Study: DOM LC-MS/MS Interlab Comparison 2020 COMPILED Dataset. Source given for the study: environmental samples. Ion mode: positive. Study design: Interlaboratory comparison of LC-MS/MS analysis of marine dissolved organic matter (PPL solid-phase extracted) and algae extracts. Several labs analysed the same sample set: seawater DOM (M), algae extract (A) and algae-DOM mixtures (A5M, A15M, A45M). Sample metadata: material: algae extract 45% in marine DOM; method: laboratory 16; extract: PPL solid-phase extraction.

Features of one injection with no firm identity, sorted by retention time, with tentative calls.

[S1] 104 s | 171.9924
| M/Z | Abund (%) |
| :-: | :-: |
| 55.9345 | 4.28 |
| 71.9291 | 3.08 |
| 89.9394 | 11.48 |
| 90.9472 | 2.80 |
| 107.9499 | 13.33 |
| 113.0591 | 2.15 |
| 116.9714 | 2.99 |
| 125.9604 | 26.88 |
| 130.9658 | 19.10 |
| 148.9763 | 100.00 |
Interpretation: Reads as inorganic or metal-containing ion.

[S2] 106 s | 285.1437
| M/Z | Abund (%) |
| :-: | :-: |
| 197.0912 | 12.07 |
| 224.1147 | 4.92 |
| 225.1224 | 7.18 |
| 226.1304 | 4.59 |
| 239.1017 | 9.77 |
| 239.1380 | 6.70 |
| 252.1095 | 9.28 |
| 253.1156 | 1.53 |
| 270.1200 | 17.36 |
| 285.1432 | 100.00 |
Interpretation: Likely Palythene, CC=CNC1=C(OC)C(=NCC(=O)O)CC(O)(CO)C1 (C13H20N2O5, [M+H]+). Likely class: Carboxylic acids and derivatives.
Chance of each structure for C13H20N2O5 [M+H]+: Palythene, CC=CNC1=C(OC)C(=NCC(=O)O)CC(O)(CO)C1, p=76% | something else, p=24%
Peak formulas, by exact mass: 285.1432 C13H21N2O5+ (precursor) | 270.1200 C12H18N2O5+• | 252.1095 C12H16N2O4+• | 239.1380 C12H19N2O3+ (CH2O2 lost) | 239.1017 C11H15N2O4+ (C2H6O lost) | 226.1304 C11H18N2O3+• | 225.1224 C11H17N2O3+ (*N=C1CC(O)(CO)CC(NC=CC)=C1OC) | 224.1147 C11H16N2O3+• | 197.0912 C9H13N2O3+ (C4H8O2 lost)

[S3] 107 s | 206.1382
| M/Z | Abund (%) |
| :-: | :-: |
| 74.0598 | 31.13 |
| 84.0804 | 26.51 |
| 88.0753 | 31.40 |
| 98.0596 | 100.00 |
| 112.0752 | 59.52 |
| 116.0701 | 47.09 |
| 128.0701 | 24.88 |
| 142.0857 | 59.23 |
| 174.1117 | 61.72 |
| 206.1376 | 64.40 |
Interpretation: Ion C9H20NO4+, likely [M+H]+ of C9H19NO4; structure open.
Peak formulas, by exact mass: 206.1376 C9H20NO4+ (precursor) | 174.1117 C8H16NO3+ (CH4O lost) | 142.0857 C7H12NO2+ (C2H8O2 lost) | 128.0701 C6H10NO2+ (C3H10O2 lost) | 116.0701 C5H10NO2+ (C4H10O2 lost) | 112.0752 C6H10NO+ (C3H10O3 lost) | 98.0596 C5H8NO+ | 88.0753 C4H10NO+ | 84.0804 C5H10N+ | 74.0598 C3H8NO+

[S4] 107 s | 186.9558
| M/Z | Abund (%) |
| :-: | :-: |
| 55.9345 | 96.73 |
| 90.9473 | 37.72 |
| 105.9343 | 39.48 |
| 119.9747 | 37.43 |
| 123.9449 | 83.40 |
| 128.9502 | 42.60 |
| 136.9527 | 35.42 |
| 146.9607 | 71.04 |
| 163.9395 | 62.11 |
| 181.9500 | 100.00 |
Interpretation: Reads as inorganic or metal-containing ion.

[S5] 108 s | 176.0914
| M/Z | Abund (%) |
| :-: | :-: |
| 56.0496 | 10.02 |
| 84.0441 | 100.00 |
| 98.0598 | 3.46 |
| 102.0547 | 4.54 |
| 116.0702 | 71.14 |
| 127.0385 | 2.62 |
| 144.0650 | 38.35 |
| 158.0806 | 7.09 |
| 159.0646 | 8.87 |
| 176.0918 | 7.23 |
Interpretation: Tentatively dimethyl 2-aminopentanedioate, COC(=O)CCC(N)C(=O)OC (C7H13NO4, [M+H]+). Likely class: Carboxylic acids and derivatives.
Chance of each structure for C7H13NO4 [M+H]+: dimethyl 2-aminopentanedioate, COC(=O)CCC(N)C(=O)OC, p=70% | something else, p=30%
Peak formulas, by exact mass: 176.0918 C7H14NO4+ (precursor) | 159.0646 C7H11O4+ (NH3 lost) | 158.0806 C7H12NO3+ (H2O lost) | 144.0650 C6H10NO3+ (CH4O lost) | 116.0702 C5H10NO2+ (C2H4O2 lost) | 102.0547 C4H8NO2+ (C3H6O2 lost) | 84.0441 C4H6NO+ (C3H8O3 lost) | 56.0496 C3H6N+

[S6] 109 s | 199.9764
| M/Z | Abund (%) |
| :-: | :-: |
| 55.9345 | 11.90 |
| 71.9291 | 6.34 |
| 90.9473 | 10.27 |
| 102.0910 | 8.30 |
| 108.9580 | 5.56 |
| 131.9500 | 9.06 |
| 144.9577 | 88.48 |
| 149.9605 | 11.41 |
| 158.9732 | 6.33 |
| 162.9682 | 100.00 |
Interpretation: Reads as inorganic or metal-containing ion.

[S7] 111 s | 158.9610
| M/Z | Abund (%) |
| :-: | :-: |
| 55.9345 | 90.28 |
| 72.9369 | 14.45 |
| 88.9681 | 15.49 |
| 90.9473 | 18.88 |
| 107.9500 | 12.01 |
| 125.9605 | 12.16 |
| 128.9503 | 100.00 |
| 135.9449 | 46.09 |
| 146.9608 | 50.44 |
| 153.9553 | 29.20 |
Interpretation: Reads as inorganic or metal-containing ion.

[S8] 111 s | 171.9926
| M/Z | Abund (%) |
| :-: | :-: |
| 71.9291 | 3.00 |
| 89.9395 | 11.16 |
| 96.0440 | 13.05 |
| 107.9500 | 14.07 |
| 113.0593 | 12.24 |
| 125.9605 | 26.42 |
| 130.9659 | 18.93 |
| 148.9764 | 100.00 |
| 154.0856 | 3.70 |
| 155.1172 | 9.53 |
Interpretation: Reads as inorganic or metal-containing ion.

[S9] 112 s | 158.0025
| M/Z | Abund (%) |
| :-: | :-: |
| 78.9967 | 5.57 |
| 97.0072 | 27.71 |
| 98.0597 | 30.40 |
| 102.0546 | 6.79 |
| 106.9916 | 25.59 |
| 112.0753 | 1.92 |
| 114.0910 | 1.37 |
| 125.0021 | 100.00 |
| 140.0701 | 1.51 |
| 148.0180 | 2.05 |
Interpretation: Formula: undetermined. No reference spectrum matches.

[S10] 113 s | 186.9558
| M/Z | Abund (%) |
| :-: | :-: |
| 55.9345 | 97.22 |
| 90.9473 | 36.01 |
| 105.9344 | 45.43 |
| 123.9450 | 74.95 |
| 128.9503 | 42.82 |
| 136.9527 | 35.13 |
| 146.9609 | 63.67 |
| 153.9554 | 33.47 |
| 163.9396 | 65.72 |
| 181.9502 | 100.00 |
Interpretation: Reads as inorganic or metal-containing ion.

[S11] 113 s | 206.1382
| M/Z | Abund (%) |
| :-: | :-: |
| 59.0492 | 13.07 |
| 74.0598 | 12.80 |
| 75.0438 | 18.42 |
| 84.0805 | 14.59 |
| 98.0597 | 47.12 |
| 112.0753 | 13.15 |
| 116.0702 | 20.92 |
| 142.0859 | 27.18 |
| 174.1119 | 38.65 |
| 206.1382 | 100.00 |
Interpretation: Ion C9H20NO4+, likely [M+H]+ of C9H19NO4; structure open.
Peak formulas, by exact mass: 206.1382 C9H20NO4+ (precursor) | 174.1119 C8H16NO3+ (CH4O lost) | 142.0859 C7H12NO2+ (C2H8O2 lost) | 116.0702 C5H10NO2+ (C4H10O2 lost) | 112.0753 C6H10NO+ (C3H10O3 lost) | 98.0597 C5H8NO+ | 84.0805 C5H10N+ | 75.0438 C3H7O2+ | 74.0598 C3H8NO+ | 59.0492 C3H7O+

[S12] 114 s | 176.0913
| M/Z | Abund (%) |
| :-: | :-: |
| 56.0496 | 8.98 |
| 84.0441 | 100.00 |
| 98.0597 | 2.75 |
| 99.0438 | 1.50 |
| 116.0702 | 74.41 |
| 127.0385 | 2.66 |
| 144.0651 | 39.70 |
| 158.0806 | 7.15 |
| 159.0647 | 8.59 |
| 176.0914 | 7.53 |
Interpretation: Tentatively dimethyl 2-aminopentanedioate, COC(=O)CCC(N)C(=O)OC (C7H13NO4, [M+H]+). Likely class: Carboxylic acids and derivatives.
Chance of each structure for C7H13NO4 [M+H]+: dimethyl 2-aminopentanedioate, COC(=O)CCC(N)C(=O)OC, p=70% | something else, p=30%
Peak formulas, by exact mass: 176.0914 C7H14NO4+ (precursor) | 159.0647 C7H11O4+ (NH3 lost) | 158.0806 C7H12NO3+ (H2O lost) | 144.0651 C6H10NO3+ (CH4O lost) | 116.0702 C5H10NO2+ (C2H4O2 lost) | 84.0441 C4H6NO+ (C3H8O3 lost) | 56.0496 C3H6N+

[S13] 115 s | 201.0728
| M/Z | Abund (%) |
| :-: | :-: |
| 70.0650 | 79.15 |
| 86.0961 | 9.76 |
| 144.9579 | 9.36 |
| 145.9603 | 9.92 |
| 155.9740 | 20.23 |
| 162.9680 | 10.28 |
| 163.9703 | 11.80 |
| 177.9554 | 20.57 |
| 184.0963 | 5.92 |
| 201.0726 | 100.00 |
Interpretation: Fragments with one fitting formula: 70.0650 C4H8N+. Often a marker: 70.0650 (proline immonium); isomers are possible. Formula: undetermined. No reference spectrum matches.

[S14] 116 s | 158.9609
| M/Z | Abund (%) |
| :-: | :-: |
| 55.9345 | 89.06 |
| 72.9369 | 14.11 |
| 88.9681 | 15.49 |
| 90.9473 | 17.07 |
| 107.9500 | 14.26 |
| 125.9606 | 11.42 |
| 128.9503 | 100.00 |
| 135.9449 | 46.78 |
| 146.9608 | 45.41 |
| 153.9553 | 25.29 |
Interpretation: Reads as inorganic or metal-containing ion.

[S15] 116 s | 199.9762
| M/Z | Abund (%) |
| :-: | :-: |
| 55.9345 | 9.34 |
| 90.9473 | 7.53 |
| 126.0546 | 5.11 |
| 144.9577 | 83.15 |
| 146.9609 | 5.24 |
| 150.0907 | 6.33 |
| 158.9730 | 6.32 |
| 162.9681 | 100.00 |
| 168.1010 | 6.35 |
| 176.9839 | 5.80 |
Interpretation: Reads as inorganic or metal-containing ion.

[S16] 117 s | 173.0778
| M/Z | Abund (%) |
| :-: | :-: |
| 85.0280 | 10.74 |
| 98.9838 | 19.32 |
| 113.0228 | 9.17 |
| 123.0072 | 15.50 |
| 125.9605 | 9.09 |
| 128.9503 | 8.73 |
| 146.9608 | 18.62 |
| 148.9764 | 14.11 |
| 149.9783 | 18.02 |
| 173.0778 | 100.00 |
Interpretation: Reads as inorganic or metal-containing ion. A better scan would help confirm this.

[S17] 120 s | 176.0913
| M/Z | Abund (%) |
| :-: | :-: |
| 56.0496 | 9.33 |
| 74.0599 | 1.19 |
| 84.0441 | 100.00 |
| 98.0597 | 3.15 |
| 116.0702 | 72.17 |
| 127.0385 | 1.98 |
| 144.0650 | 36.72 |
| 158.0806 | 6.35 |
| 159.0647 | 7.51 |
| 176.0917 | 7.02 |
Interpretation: Tentatively dimethyl 2-aminopentanedioate, COC(=O)CCC(N)C(=O)OC (C7H13NO4, [M+H]+). Likely class: Carboxylic acids and derivatives.
Chance of each structure for C7H13NO4 [M+H]+: dimethyl 2-aminopentanedioate, COC(=O)CCC(N)C(=O)OC, p=70% | something else, p=30%
Peak formulas, by exact mass: 176.0917 C7H14NO4+ (precursor) | 159.0647 C7H11O4+ (NH3 lost) | 158.0806 C7H12NO3+ (H2O lost) | 144.0650 C6H10NO3+ (CH4O lost) | 116.0702 C5H10NO2+ (C2H4O2 lost) | 84.0441 C4H6NO+ (C3H8O3 lost) | 56.0496 C3H6N+

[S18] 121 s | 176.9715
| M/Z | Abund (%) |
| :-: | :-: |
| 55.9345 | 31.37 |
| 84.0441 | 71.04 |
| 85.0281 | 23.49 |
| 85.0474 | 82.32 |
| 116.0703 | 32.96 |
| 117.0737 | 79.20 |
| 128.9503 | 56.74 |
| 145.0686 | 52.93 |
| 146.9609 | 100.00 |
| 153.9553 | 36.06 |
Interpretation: Reads as inorganic or metal-containing ion. A better scan would help confirm this.

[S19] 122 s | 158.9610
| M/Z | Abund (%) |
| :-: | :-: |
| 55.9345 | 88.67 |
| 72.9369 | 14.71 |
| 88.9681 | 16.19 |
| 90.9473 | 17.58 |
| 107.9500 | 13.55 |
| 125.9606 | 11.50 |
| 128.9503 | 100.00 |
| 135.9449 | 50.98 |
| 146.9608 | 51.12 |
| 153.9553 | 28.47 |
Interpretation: Reads as inorganic or metal-containing ion.

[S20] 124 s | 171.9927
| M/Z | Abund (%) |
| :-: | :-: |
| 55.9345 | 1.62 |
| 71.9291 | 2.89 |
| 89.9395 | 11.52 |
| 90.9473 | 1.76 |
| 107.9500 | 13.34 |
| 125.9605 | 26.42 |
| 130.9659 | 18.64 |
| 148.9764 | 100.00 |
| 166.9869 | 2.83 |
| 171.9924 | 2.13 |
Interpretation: Reads as inorganic or metal-containing ion.

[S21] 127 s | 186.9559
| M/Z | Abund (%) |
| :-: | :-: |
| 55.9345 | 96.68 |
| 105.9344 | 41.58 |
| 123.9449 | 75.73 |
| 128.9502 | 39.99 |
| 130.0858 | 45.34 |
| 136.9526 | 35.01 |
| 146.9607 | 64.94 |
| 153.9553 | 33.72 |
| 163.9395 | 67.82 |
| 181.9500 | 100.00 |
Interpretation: Reads as inorganic or metal-containing ion.

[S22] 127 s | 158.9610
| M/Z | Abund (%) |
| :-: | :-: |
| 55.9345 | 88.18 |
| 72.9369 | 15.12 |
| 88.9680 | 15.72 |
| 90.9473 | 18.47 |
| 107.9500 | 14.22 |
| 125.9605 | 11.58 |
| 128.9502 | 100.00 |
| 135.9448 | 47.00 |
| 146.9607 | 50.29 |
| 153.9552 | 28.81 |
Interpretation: Reads as inorganic or metal-containing ion.

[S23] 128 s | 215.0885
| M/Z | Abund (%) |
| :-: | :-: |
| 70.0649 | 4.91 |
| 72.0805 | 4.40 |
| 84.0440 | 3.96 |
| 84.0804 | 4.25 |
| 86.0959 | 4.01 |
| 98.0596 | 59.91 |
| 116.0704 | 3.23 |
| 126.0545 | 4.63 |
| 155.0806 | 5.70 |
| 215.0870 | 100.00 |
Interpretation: Tentative composition C8H16NaO5+. This spectrum alone may not be enough to confirm it.

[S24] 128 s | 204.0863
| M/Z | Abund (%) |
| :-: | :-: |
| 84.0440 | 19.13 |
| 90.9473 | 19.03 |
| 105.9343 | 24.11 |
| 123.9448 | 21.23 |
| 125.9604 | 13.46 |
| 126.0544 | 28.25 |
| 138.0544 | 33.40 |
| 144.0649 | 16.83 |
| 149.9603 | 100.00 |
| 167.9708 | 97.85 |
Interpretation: Composition C8H14NO5+; not identified further. Much of the strong signal is not assigned to this ion.

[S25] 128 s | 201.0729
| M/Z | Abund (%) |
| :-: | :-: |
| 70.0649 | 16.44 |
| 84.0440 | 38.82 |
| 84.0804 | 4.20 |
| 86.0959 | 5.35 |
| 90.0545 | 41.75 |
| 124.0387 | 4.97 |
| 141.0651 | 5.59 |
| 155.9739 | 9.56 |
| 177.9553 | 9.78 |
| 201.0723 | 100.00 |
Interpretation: Fragments with one fitting formula: 141.0651 C6H9N2O2+, 124.0387 C6H6NO2+, 90.0545 C3H8NO2+, 84.0440 C4H6NO+, 70.0649 C4H8N+. Often a marker: 84.0440 (glutamate or glutamine fragment), 70.0649 (proline immonium); isomers are possible. Formula: undetermined. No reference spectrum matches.

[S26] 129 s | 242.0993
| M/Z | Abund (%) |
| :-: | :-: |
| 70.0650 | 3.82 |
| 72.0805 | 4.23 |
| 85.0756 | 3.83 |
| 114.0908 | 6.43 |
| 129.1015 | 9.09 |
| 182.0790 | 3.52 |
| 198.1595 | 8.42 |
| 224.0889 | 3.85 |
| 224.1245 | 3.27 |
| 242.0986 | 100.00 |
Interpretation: Ion C9H17NNaO5+, likely [M+Na]+ of C9H17NO5; structure open. Likely class: Organooxygen compounds. Another ion of the same compound would help confirm this.
Peak formulas, by exact mass: 242.0986 C9H17NNaO5+ (precursor) | 224.0889 C9H15NNaO4+ (H2O lost) | 182.0790 C7H13NNaO3+ (C2H4O2 lost) | 114.0908 C6H12NO+ | 72.0805 C4H10N+ | 70.0650 C4H8N+

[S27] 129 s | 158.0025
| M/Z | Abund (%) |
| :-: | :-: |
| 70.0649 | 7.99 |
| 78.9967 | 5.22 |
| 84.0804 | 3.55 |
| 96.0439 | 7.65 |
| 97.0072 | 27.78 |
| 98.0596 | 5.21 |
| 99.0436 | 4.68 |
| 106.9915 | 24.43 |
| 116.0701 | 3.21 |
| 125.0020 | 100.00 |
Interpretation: Formula: undetermined. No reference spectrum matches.

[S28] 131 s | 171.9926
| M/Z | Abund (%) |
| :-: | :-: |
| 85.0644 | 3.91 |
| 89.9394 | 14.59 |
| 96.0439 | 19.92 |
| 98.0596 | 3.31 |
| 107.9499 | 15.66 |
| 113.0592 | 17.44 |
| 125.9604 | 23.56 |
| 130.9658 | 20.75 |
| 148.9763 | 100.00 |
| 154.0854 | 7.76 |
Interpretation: Reads as inorganic or metal-containing ion.

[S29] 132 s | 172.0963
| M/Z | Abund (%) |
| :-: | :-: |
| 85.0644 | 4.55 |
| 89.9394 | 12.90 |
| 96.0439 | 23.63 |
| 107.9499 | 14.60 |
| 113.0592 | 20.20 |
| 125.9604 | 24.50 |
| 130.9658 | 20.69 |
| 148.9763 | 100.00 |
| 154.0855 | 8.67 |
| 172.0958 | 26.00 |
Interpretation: Tentative composition C8H14NO3+. Much of the strong signal is not assigned to this ion.

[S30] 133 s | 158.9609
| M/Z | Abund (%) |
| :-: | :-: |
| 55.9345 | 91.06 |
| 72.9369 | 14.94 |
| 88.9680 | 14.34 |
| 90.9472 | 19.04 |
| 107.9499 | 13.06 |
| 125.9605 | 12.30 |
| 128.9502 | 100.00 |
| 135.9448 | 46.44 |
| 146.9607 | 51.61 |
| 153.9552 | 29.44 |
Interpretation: Reads as inorganic or metal-containing ion.

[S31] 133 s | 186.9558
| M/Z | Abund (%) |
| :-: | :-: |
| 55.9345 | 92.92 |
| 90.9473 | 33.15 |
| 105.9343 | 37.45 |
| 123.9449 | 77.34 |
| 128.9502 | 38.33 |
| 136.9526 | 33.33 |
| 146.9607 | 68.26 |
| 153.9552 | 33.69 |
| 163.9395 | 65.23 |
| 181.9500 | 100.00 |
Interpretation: Reads as inorganic or metal-containing ion.

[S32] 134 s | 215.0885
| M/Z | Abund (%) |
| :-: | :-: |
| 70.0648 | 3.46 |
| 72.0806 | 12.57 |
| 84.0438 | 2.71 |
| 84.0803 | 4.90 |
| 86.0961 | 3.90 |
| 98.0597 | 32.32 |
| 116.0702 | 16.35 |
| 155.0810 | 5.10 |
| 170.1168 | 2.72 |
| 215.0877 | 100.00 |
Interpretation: Fragments with one fitting formula: 155.0810 C7H11N2O2+, 98.0597 C5H8NO+, 84.0803 C5H10N+, 84.0438 C4H6NO+, 72.0806 C4H10N+, 70.0648 C4H8N+. Often a marker: 84.0803 (lysine or pipecolate immonium); isomers are possible. Tentative formulas, best first: C6H11N6O3+ 0.24. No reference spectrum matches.

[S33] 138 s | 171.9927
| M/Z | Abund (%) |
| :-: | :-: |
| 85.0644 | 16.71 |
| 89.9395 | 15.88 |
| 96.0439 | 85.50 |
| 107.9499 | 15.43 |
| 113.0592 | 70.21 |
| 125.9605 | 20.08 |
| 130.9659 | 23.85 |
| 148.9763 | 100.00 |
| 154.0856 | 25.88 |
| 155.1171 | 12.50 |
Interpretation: Reads as inorganic or metal-containing ion.

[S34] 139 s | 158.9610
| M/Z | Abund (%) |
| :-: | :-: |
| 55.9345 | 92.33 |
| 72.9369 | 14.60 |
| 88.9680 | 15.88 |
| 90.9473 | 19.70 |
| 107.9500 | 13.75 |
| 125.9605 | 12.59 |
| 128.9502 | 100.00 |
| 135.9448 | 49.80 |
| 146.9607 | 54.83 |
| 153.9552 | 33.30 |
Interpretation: Reads as inorganic or metal-containing ion.
